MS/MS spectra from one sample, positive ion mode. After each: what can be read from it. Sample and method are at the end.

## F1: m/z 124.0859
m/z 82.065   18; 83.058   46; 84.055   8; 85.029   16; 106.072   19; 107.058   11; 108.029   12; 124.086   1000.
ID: Tentative composition C6H10N3+. RT = 576 s

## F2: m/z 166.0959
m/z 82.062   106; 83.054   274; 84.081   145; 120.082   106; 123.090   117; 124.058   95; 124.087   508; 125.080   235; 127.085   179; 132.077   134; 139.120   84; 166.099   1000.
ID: Precursor loses HNCO to 123.090. Small ions: 84.081 C5H10N+. Possible markers: 84.081 (lysine or pipecolate immonium). RT = 579 s

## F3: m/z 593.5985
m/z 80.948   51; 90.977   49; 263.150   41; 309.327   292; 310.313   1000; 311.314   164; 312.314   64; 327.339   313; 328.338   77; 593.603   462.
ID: Composition C38H77N2O2+; not identified further. A better scan would help confirm this. RT = 589 s

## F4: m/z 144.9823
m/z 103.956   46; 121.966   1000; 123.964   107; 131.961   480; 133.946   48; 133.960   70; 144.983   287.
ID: Reads as inorganic or metal-containing ion. Confidence 0.80. RT = 589 s

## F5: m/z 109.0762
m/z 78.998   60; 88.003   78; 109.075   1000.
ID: Composition C6H9N2+; not identified further. A better scan would help confirm this. RT = 593 s

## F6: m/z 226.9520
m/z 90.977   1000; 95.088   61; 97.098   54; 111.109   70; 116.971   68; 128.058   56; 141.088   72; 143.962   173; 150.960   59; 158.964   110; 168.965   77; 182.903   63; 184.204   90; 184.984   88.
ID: Likely salt cluster ion: C3HO4F3Na3+. A better scan would help confirm this. Confidence 0.95. RT = 595 s

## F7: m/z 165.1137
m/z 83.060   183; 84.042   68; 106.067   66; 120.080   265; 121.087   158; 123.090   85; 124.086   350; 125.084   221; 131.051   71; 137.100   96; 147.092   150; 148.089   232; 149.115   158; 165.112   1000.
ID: Composition C8H13N4+; not identified further. A better scan would help confirm this. RT = 598 s

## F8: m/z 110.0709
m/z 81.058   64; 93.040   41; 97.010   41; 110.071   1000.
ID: Likely formula C5H7N3 ([M+H]+, ion C5H8N3+). RT = 599 s

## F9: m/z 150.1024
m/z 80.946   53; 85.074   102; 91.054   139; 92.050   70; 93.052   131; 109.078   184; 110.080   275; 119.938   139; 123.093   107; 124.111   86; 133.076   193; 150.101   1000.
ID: Tentative composition C8H12N3+. RT = 599 s

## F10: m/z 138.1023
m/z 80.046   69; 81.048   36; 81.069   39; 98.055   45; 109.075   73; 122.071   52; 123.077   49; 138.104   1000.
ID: Likely formula C7H11N3 ([M+H]+, ion C7H12N3+). RT = 600 s

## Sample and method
Organism listed for the study: Homo sapiens
MS platform: maXis
Study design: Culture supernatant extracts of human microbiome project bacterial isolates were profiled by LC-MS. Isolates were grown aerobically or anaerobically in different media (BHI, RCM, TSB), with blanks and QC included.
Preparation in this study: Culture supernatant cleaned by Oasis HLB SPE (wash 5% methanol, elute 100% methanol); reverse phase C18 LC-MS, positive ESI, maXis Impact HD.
This injection: method: C18 reverse phase, positive ESI, maXis Impact HD; material: culture supernatant; extract: SPE, 100% methanol elution; strain: Klebsiella oxytoca MIT 10-5244; setting: aerobic; medium: brain heart infusion broth
Study: HMP cultures full set
